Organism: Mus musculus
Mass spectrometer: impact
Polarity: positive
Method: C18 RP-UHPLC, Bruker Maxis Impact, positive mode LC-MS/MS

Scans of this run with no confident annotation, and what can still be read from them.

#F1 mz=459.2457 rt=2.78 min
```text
173.1283=100 (C8H17N2O2+)
147.0754=67 (C5H11N2O3+)
201.1234=46 (C9H17N2O3+)
86.0962=38 (C5H12N+)
260.1598=28 (C11H22N3O4+)
130.0484=24
229.1530=20 (C11H21N2O3+)
243.1324=19 (C11H19N2O4+)
199.1080=15 (C9H15N2O3+)
215.1388=14 (C10H19N2O3+)
136.0752=11 (C8H10NO+)
227.1040=10 (C13H13N3O+•)
174.1302=10
110.0730=10
203.1048=10
199.1841=9
129.1008=9 (C6H13N2O+)
120.0798=8 (C8H10N+)
```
Likely formula C20H34N4O8 ([M+H]+, ion C20H35N4O8+). A better scan would help confirm this.
Ranked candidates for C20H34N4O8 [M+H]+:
- CC(C)CC(NC(=O)C(CCC(=O)O)NC(=O)C1CCCN1C(=O)C(N)C(C)O)C(=O)O (in silico) 0.10
- CCC(C)C(NC(=O)C(CCC(=O)O)NC(=O)C1CCCN1C(=O)C(N)C(C)O)C(=O)O (in silico) 0.03
- not listed 0.87

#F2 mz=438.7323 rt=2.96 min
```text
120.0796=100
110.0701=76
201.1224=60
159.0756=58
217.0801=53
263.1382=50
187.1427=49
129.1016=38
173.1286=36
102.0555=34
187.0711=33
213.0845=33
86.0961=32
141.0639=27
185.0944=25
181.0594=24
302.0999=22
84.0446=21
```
Low-mass fragments fit 159.0756 C6H11N2O3+, 120.0796 C8H10N+, 110.0701 C5H8N3+, 86.0961 C5H12N+, 84.0446 C4H6NO+. Often a marker: 120.0796 (phenylalanine immonium), 110.0701 (histidine immonium), 86.0961 (leucine or isoleucine immonium); isomers are possible.

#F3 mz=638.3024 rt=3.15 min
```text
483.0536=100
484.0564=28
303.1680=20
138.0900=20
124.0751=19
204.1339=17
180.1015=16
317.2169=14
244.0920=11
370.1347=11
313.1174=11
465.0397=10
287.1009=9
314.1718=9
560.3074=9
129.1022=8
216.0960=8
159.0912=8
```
Low-mass fragments fit 159.0912 C10H11N2+, 129.1022 C6H13N2O+.

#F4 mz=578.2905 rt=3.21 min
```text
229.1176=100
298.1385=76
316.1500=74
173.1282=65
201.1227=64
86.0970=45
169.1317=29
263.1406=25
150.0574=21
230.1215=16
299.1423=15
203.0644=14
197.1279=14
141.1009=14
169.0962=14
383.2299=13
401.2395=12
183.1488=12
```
Low-mass fragments fit 86.0970 C5H12N+. Often a marker: 86.0970 (leucine or isoleucine immonium); isomers are possible.

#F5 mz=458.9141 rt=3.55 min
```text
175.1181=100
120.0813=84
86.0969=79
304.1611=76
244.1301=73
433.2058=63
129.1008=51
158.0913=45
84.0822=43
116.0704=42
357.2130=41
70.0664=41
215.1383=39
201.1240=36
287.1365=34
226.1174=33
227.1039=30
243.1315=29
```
Low-mass fragments fit 158.0913 C6H12N3O2+, 116.0704 C5H10NO2+, 86.0969 C5H12N+. Often a marker: 86.0969 (leucine or isoleucine immonium); isomers are possible.

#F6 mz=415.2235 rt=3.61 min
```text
220.1319=100 (C13H18NO2+)
137.0590=84 (C8H9O2+)
250.1437=65 (C14H20NO3+)
120.0803=61 (C8H10N+)
237.1598=48 (C13H21N2O2+)
107.0486=33 (C7H7O+)
267.1697=31 (C14H23N2O3+)
136.0747=21 (C8H10NO+)
221.1358=15
165.0547=12 (C9H9O3+)
179.0695=12 (C10H11O3+)
185.1633=11 (C10H21N2O+)
227.1018=11 (C10H15N2O4+)
121.0826=11
159.0934=10
251.1465=10
72.0814=10 (C4H10N+)
149.0583=10 (C9H9O2+)
```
Likely formula C23H30N2O5 ([M+H]+, ion C23H31N2O5+).
Ranked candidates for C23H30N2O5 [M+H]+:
- COc1cc(CCC(=O)NCCCCNC(=O)CCc2ccc(O)cc2)ccc1O (in silico) 0.17
- not listed 0.83

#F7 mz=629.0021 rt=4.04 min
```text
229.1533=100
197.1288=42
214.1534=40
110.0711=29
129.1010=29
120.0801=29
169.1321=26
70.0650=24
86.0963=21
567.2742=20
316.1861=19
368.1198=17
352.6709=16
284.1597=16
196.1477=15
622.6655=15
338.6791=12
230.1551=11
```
Low-mass fragments fit 120.0801 C8H10N+, 86.0963 C5H12N+, 70.0650 C4H8N+. Often a marker: 120.0801 (phenylalanine immonium), 86.0963 (leucine or isoleucine immonium), 70.0650 (proline immonium); isomers are possible.

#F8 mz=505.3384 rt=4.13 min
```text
120.0805=100 (C8H10N+)
199.1797=85 (C11H23N2O+)
279.1694=65 (C15H23N2O3+)
86.0968=42 (C5H12N+)
227.1750=29 (C12H23N2O2+)
180.1021=23 (C10H14NO2+)
233.1646=13 (C14H21N2O+)
200.1827=11
121.0820=10
261.1584=9 (C15H21N2O2+)
280.1712=8
132.1003=7
228.1774=6
303.1743=5
181.1024=5
234.1671=5
304.1744=3
374.2379=3
```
[M+H]+ of C27H44N4O5; a weak lead is CC(C)CC(N)C(=O)NC(CC(C)C)C(=O)NC(CC(C)C)C(=O)NC(Cc1ccccc1)C(=O)O or something close to it.
Ranked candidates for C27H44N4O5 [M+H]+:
- CC(C)CC(N)C(=O)NC(CC(C)C)C(=O)NC(CC(C)C)C(=O)NC(Cc1ccccc1)C(=O)O 0.15
- CCC(C)C(N)C(=O)NC(C(=O)NC(C(=O)NC(Cc1ccccc1)C(=O)O)C(C)CC)C(C)CC 0.06
- not listed 0.79

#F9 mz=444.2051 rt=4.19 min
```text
165.0898=100 (C10H13O2+)
203.1066=26 (C13H15O2+)
301.1782=21 (C19H25O3+)
283.1667=17 (C19H23O2+)
166.0919=16
177.0927=11 (C8H17O2S+)
273.1887=10 (C15H29O2S+)
126.0216=8 (C2H8NO3S+)
426.1953=8 (C21H32NO6S+ (loss of H2O))
189.0887=7
217.1206=6 (C14H17O2+)
149.0961=6 (C10H13O+)
159.0940=6
191.1055=6 (C12H15O2+)
199.1144=6 (C11H19OS+)
121.1005=6 (C9H13+)
204.1089=5
135.0802=5 (C9H11O+)
```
Best ion formula, uncertain: C21H34NO7S+. Another ion of the same compound would help confirm this.

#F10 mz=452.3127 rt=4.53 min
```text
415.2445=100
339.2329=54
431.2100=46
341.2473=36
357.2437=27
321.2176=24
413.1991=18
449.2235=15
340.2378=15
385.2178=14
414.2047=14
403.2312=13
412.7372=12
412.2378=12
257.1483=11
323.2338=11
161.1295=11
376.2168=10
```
Best ion formula, uncertain: C24H42N3O5+. A better scan would help confirm this. Much of the strong signal is not assigned to this ion.

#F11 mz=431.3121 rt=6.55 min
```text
145.0592=100
280.2624=40 (C18H34NO+)
106.0496=37 (C3H8NO3+)
397.3086=32
149.0956=29 (C10H13O+)
251.2360=26 (C17H31O+)
298.2727=15 (C18H36NO2+)
116.0343=15 (C4H6NO3+)
163.0704=14 (C5H11N2O4+)
121.1009=14 (C9H13+)
147.1167=14 (C11H15+)
189.1280=13
281.2657=12
149.1322=12 (C11H17+)
159.1180=12
335.1888=12
379.3022=11
135.1148=10
```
Likely formula C22H42N2O6 ([M+H]+, ion C22H43N2O6+). Class: Carboxylic acids and derivatives.
Ranked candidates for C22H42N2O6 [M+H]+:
- N-3-hydroxy-13-methyl-hexadecanoyl glycyl-serine, CC(C)CCCCCCCCCCCC(O)CC(=O)NCC(=O)NC(CO)C(=O)O 0.30
- CCCC(C)CCCCCCCCCC(O)CC(=O)NCC(=O)NC(CO)C(=O)O 0.04
- CCCCCCCCCCCCCCC(O)CC(=O)NCC(=O)NC(CO)C(=O)O (in silico) 0.03
- not listed 0.63

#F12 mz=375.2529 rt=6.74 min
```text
151.0751=100 (C9H11O2+)
149.0952=47 (C10H13O+)
191.1062=33 (C12H15O2+)
177.0901=11 (C11H13O2+)
152.0777=10
205.1198=7
150.0969=5
123.0800=5 (C8H11O+)
95.0854=4 (C7H11+)
165.0917=4
193.1598=4
192.1115=4
135.0804=3
123.1163=3
175.1465=2
176.0829=2
135.1165=2
203.1031=2
```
Tentatively CC(=CCCC1(C)CCc2cc(O)c(C)c(C)c2O1)CCCC(C)C(=O)O (C23H34O4, [M+H]+).
Ranked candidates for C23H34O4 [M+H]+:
- CC(=CCCC1(C)CCc2cc(O)c(C)c(C)c2O1)CCCC(C)C(=O)O 0.59
- not listed 0.41

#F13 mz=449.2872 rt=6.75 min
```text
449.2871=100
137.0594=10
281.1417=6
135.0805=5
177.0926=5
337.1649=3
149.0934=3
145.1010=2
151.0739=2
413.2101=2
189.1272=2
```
Low-mass fragments fit 145.1010 C11H13+, 135.0805 C9H11O+.

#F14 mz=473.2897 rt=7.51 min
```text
183.0641=100 (C9H11O4+)
135.1163=22 (C10H15+)
291.2310=15 (C19H31O2+)
123.1163=15 (C9H15+)
107.0850=13 (C8H11+)
109.1001=13 (C8H13+)
175.1476=13 (C13H19+)
223.0968=12 (C12H15O4+)
149.1323=11 (C11H17+)
81.0699=10 (C6H9+)
95.0855=10 (C7H11+)
151.1104=9 (C10H15O+)
163.1130=8
147.1146=8
249.1133=8
187.0753=8 (C12H11O2+)
184.0668=8
217.0819=8
```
Best ion formula, uncertain: C28H41O6+.

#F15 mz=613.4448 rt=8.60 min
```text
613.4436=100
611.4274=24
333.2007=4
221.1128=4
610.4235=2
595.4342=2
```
Best ion formula, uncertain: C36H62NaO6+. A better scan would help confirm this.
